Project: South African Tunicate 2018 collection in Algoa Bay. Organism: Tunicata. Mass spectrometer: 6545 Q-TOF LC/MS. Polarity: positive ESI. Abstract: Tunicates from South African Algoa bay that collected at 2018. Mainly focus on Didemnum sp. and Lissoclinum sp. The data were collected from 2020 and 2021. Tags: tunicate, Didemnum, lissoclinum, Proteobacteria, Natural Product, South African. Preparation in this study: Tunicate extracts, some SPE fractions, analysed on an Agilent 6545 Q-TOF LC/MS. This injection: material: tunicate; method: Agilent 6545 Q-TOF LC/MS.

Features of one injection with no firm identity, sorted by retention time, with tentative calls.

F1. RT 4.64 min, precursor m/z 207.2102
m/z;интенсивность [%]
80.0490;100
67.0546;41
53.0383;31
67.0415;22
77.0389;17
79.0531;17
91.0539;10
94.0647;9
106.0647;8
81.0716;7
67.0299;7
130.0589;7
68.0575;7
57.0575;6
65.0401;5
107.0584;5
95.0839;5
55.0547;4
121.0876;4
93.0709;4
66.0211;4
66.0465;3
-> Ion formula C15H27+; adduct and structure open. A better scan would help confirm this. Some main peaks are unassigned, so the spectrum may be mixed.

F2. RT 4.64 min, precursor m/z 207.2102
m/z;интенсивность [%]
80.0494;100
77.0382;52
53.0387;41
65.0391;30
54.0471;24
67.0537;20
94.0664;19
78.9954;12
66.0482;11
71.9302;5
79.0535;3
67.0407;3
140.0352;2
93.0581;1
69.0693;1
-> Ion formula C15H27+; adduct and structure open. A better scan would help confirm this.

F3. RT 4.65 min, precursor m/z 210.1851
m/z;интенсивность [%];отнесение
80.0493;100;C5H6N+
79.0539;21;C6H7+
57.0698;18;C4H9+
81.0569;14;
53.0390;12;C4H5+
91.0548;11;C7H7+
69.0342;11;C4H5O+
84.0426;10;
79.0411;10;
106.0647;10;C7H8N+
58.0643;8;C3H8N+
55.0542;8;C4H7+
83.0707;8;
78.0334;7;C5H4N+
68.0501;7;C4H6N+
80.9721;7;
54.0465;6;
93.0591;5;
96.0420;5;
81.0694;4;C6H9+
94.0632;4;
196.1163;4;
-> Ion C13H24NO+, likely [M+H]+ of C13H23NO; structure open.

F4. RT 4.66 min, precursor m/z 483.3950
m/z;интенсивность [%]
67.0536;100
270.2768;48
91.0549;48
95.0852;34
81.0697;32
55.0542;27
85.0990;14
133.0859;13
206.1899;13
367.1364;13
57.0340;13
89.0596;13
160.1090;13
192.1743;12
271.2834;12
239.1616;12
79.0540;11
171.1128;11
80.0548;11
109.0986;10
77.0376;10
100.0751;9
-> Fragments with one fitting formula: 133.0859 C6H13O3+, 95.0852 C7H11+, 91.0549 C7H7+, 89.0596 C4H9O2+, 81.0697 C6H9+, 79.0540 C6H7+, 77.0376 C6H5+, 67.0536 C5H7+, 57.0340 C3H5O+, 55.0542 C4H7+. Formula: undetermined. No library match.

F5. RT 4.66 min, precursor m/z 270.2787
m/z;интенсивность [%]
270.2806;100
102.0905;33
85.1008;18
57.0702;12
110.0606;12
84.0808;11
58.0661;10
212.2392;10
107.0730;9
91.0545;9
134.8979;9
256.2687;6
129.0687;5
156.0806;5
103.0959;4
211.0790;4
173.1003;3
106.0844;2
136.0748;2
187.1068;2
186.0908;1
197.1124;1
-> Best ion formula, uncertain: C17H36NO+.

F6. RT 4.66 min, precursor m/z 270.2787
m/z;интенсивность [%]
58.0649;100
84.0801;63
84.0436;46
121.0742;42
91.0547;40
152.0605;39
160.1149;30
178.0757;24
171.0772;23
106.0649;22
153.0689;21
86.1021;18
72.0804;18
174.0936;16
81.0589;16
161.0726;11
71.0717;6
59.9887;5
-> Best ion formula, uncertain: C17H36NO+.

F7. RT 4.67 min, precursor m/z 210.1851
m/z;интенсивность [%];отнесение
80.0492;100;C5H6N+
55.0538;28;C4H7+
91.0535;25;C7H7+
81.0533;24;
67.0540;22;C5H7+
79.0541;21;C6H7+
53.0386;19;C4H5+
77.0384;17;C6H5+
54.0336;13;C3H4N+
56.0552;13;
67.0411;11;
94.0699;10;
93.0685;9;
81.0695;9;C6H9+
156.0765;9;
82.0645;5;C5H8N+
93.0552;5;
55.0418;5;
72.0449;4;
84.0424;4;
172.0715;3;
181.0999;3;
-> Ion C13H24NO+, likely [M+H]+ of C13H23NO; structure open.

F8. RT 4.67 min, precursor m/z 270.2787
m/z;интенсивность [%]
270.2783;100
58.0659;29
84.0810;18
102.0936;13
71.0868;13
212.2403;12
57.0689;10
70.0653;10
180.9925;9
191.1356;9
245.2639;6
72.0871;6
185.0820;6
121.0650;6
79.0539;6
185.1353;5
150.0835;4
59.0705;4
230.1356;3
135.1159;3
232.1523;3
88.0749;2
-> Ion C17H36NO+, likely [M+H]+ of C17H35NO; structure open.

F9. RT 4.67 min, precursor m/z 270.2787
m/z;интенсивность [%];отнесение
57.0697;100;C4H9+
58.0637;31;
70.0653;20;C4H8N+
84.0795;18;
59.0680;15;
77.0400;13;
225.1276;12;
147.0799;11;
186.0868;11;
102.0901;9;
88.0751;7;C4H10NO+
239.0771;7;
165.0685;6;
175.1002;5;
147.1160;5;
175.0441;5;
58.0737;5;
146.0950;4;
69.0534;2;
-> Ion C17H36NO+, likely [M+H]+ of C17H35NO; structure open.

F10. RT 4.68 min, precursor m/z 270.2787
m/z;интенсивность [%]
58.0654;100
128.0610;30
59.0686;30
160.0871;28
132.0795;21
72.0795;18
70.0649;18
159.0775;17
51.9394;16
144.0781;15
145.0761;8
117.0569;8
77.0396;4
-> Ion formula C17H36NO+; adduct and structure open. A better scan would help confirm this.

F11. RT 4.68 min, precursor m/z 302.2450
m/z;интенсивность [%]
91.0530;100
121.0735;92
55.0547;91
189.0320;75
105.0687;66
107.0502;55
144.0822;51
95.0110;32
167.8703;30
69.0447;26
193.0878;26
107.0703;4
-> Fragments with one fitting formula: 69.0447 C3H5N2+, 55.0547 C4H7+. Formula: undetermined. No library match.

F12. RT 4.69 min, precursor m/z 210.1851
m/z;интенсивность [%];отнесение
80.0492;100;C5H6N+
67.0545;27;C5H7+
192.1751;14;C13H22N+ (loss of H2O)
69.0570;11;
196.1113;11;
81.0567;10;
136.0764;10;
81.0688;9;C6H9+
95.0873;8;
57.0693;8;C4H9+
53.0393;7;C4H5+
108.0809;7;C7H10N+
101.9117;6;
67.0391;6;
105.0684;5;
55.0548;5;C4H7+
195.0527;5;
122.0958;5;C8H12N+ (loss of C5H12O)
173.1013;5;
109.0844;5;
94.0636;5;
84.0425;5;
-> Ion C13H24NO+, likely [M+H]+ of C13H23NO; structure open.

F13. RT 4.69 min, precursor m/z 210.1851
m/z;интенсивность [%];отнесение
80.0490;100;C5H6N+
53.0378;43;C4H5+
77.0379;31;C6H5+
67.0418;29;
81.0582;25;
55.0542;24;C4H7+
106.0507;22;
84.9367;21;
54.0462;15;
115.0558;14;
105.0678;12;
93.0584;11;
65.0384;10;C5H5+
67.0540;9;C5H7+
80.9737;8;
120.9641;7;
79.0536;4;C6H7+
181.0999;3;
-> Ion C13H24NO+, likely [M+H]+ of C13H23NO; structure open.

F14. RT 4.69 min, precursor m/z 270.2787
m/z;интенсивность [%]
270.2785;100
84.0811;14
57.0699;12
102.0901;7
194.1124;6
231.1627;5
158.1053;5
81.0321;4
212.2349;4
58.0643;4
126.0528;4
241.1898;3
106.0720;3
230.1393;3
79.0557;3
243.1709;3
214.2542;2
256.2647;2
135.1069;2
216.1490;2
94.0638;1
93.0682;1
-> Ion formula C17H36NO+; adduct and structure open.

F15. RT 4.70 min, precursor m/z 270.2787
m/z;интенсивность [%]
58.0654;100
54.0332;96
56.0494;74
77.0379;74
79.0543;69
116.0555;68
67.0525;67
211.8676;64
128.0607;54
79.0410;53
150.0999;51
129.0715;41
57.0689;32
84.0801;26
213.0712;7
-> Ion formula C17H36NO+; adduct and structure open. A better scan would help confirm this.
